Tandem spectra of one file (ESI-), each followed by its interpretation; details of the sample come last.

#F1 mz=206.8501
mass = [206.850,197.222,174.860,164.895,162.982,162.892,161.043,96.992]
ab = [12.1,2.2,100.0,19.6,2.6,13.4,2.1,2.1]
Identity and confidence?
Likely inorganic or metal-containing ion. Retention 2278 s. CE 21.5.

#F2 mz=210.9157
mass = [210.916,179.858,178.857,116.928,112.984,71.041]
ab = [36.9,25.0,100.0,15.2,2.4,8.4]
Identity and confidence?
Likely inorganic or metal-containing ion. The spectrum may be mixed. Retention 2279 s. CE 21.5.

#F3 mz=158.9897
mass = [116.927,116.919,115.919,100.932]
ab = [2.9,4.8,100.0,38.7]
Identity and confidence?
Likely inorganic or metal-containing ion. The spectrum may be mixed. Retention 2279 s. CE 21.5.

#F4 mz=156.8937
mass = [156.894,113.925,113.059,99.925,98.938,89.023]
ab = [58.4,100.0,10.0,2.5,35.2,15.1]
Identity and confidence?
Likely inorganic or metal-containing ion. The spectrum may be mixed. Retention 2280 s. CE 21.5.

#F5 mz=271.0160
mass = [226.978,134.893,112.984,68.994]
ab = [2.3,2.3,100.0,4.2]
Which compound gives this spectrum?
Likely inorganic or metal-containing ion. Retention 2280 s. CE 21.5.

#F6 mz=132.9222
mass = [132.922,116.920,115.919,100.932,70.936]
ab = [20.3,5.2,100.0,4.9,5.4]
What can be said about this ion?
Likely inorganic or metal-containing ion. A better scan would help confirm this. Retention 2280 s. CE 21.5.

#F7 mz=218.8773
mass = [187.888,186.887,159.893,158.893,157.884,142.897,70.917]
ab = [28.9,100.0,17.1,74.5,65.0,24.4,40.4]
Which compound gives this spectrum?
Likely inorganic or metal-containing ion. Retention 2280 s. CE 21.5.

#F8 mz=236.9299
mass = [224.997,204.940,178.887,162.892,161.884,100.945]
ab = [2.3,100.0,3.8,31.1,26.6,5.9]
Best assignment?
Likely inorganic or metal-containing ion. Retention 2281 s. CE 21.5.

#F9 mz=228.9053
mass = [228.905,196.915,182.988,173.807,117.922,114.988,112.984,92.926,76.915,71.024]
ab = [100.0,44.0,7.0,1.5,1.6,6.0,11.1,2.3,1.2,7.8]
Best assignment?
Likely inorganic or metal-containing ion. Retention 2281 s. CE 21.5.

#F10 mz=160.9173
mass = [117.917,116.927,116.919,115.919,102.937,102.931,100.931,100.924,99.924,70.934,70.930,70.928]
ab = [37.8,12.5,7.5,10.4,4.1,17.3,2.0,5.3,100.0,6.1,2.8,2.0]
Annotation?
Likely inorganic or metal-containing ion. The spectrum may be mixed. Retention 2281 s. CE 21.5.

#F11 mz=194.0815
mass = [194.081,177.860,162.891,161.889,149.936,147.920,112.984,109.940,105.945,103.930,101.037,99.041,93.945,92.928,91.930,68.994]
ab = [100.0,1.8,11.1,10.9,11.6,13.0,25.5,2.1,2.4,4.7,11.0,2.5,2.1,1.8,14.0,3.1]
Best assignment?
Likely inorganic or metal-containing ion. A better scan would help confirm this. Retention 2281 s. CE 21.5.

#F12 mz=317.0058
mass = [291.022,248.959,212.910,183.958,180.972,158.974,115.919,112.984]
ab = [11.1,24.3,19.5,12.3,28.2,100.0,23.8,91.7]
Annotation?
Likely inorganic or metal-containing ion. Retention 2282 s. CE 21.5.

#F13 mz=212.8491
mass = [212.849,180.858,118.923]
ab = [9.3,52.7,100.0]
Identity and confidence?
Likely inorganic or metal-containing ion. The spectrum may be mixed. Retention 2282 s. CE 21.5.

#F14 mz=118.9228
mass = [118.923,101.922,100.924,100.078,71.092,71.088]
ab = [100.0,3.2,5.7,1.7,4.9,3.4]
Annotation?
Likely inorganic or metal-containing ion. A better scan would help confirm this. The spectrum may be mixed. Retention 2282 s. CE 21.5.

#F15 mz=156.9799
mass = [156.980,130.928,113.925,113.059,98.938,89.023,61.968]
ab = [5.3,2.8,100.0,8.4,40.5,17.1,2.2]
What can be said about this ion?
Likely inorganic or metal-containing ion. Retention 2282 s. CE 21.5.

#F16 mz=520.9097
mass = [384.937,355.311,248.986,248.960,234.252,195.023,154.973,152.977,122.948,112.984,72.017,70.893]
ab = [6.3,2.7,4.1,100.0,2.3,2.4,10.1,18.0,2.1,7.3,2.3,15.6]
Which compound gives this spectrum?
Likely inorganic or metal-containing ion. Retention 2282 s. CE 21.5.

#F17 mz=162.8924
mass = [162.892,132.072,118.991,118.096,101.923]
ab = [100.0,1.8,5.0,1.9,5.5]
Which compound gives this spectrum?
Likely inorganic or metal-containing ion. A better scan would help confirm this. Retention 2283 s. CE 21.5.

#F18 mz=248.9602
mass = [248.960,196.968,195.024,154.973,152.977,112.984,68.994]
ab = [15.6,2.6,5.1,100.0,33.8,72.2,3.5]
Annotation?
Likely inorganic or metal-containing ion. Retention 2284 s. CE 21.5.

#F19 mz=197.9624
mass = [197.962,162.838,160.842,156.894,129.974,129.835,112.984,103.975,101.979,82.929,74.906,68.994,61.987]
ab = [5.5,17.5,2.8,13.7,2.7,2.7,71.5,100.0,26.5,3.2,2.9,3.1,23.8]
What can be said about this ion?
Likely inorganic or metal-containing ion. Retention 2284 s. CE 21.5.

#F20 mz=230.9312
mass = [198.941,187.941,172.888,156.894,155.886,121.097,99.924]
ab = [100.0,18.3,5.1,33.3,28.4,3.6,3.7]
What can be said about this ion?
Likely inorganic or metal-containing ion. Retention 2284 s. CE 21.5.

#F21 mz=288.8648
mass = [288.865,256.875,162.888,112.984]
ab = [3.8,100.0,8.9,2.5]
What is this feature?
Likely inorganic or metal-containing ion. A better scan would help confirm this. Retention 2284 s. CE 21.5.

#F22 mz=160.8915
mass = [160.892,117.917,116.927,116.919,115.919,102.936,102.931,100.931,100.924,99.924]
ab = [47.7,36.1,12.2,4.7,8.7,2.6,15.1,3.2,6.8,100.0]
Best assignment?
Likely inorganic or metal-containing ion. The spectrum may be mixed. Retention 2285 s. CE 21.5.

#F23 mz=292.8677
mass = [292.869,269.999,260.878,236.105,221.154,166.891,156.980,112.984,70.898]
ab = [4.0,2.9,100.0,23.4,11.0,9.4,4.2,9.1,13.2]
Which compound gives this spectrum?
Likely inorganic or metal-containing ion. Retention 2285 s. CE 21.5.

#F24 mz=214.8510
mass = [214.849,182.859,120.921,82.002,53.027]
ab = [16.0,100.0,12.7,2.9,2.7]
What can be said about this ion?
Likely inorganic or metal-containing ion. A better scan would help confirm this. The spectrum may be mixed. Retention 2285 s. CE 21.5.

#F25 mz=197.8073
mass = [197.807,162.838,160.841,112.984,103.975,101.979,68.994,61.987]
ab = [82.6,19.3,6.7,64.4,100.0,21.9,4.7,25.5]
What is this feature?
Likely inorganic or metal-containing ion. The spectrum may be mixed. Retention 2285 s. CE 21.5.

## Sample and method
Organism or sample type: Solanum lycopersicum
Mass spectrometer: Thermo Q Exactive Plus Orbitrap
Sample: method: C30 reversed phase, negative mode; strain: Moneymaker; extract: isopropanol/chloroform/methanol lipid extraction; treatment: hypoxia (48 h waterlogging); material: roots; chromatography: Reversed phase; Thermo Accucore C30 (150 x 2.1mm,2.6um)
Study: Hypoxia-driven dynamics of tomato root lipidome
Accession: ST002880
